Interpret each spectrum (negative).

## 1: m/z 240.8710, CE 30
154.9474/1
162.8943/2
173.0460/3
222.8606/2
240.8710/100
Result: Reads as inorganic or metal-containing ion. (p = 0.80). tR 28 s.

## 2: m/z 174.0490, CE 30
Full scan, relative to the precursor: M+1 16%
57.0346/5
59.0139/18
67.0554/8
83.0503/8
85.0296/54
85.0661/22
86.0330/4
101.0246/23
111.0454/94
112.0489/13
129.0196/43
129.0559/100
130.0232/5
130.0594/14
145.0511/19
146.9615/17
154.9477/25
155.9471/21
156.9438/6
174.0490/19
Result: Ion C7H9O5-, likely [M-H]- of C7H10O5; structure open. What was isolated is the M+1 isotope of that ion. (p = 0.92). tR 29 s.

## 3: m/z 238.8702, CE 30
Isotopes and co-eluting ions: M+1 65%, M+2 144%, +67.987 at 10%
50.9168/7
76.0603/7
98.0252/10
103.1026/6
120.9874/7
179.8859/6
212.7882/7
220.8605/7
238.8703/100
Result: Reads as inorganic or metal-containing ion. (p = 0.65). tR 29 s.

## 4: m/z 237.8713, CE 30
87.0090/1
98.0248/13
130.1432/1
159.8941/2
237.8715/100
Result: Reads as inorganic or metal-containing ion. This scan alone may not settle the call. (p = 0.78). tR 29 s.

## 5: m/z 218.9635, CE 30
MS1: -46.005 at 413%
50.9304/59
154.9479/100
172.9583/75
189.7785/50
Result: Reads as inorganic or metal-containing ion. (p = 0.65). tR 29 s.

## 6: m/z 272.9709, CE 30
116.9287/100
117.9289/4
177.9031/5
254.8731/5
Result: Reads as inorganic or metal-containing ion. (p = 0.80) The spectrum may be mixed. tR 29 s.

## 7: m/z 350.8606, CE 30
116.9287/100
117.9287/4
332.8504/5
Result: Reads as inorganic or metal-containing ion. (p = 0.80). tR 29 s.

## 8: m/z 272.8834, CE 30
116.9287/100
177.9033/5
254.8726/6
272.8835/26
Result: Reads as inorganic or metal-containing ion. (p = 0.80). tR 29 s.

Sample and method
Acquired on: Thermo Orbitrap Exploris 120
Material: sterilized milk culture
Group: psychrophile
Strain: isolate B61
Method: negative ion mode
Treatment: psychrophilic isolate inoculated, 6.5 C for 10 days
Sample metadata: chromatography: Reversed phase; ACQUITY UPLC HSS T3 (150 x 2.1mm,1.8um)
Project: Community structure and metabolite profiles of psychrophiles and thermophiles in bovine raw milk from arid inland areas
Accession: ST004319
